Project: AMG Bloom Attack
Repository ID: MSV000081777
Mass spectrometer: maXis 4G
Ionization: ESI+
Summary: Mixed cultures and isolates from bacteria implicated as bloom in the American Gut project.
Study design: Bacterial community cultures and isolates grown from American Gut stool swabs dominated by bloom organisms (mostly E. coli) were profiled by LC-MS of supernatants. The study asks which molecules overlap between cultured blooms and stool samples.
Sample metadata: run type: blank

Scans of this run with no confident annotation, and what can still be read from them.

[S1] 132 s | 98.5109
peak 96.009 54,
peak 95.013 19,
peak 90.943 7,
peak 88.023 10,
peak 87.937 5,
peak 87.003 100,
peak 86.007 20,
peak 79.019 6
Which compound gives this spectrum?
Unknown.

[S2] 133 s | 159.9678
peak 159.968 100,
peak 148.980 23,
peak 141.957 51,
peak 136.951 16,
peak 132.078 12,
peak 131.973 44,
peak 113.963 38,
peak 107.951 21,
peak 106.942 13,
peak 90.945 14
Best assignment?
Mass differences fit H2O to 141.957, CO to 131.973, CH2O2 to 113.963.

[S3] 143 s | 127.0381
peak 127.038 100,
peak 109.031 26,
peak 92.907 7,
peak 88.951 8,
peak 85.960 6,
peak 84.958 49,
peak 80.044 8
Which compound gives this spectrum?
Tentative composition C6H7O3+. A better scan would help confirm this.

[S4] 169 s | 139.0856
peak 139.086 100 <C7H11N2O+ precursor>,
peak 137.063 2,
peak 122.074 3,
peak 121.074 24 <C7H9N2+ (loss of H2O)>,
peak 116.954 2,
peak 111.054 5 <C5H7N2O+ (loss of C2H4)>,
peak 109.073 4,
peak 108.066 3,
peak 98.062 2,
peak 96.068 2
Best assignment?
C7H11N2O+; most likely C7H10N2O as [M+H]+. No structure assigned. A better scan would help confirm this.
Ranked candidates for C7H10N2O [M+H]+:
3-(2-methyl-1H-imidazol-5-yl)prop-2-en-1-ol, Cc1ncc(C=CCO)[nH]1: 0.07
3-(5-methyl-1H-imidazol-4-yl)prop-2-en-1-ol, Cc1[nH]cnc1C=CCO: 0.06
other: 0.87

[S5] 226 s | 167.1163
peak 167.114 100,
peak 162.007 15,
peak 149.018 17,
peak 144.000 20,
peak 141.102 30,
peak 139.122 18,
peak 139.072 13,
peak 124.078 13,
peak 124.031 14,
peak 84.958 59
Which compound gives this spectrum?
Mass differences fit CO to 139.122.

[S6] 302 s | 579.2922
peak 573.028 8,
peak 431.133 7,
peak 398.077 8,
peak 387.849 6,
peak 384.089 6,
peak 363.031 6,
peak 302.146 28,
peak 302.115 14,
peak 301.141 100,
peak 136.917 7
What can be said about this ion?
C32H44NaO8+; most likely C16H22O4 as [2M+Na]+. No structure assigned. This ion alone may not settle the call.

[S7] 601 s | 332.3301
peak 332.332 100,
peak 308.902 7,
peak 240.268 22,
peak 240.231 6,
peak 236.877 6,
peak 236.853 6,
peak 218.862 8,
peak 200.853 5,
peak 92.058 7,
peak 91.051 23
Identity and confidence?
Tentative composition C23H42N+.
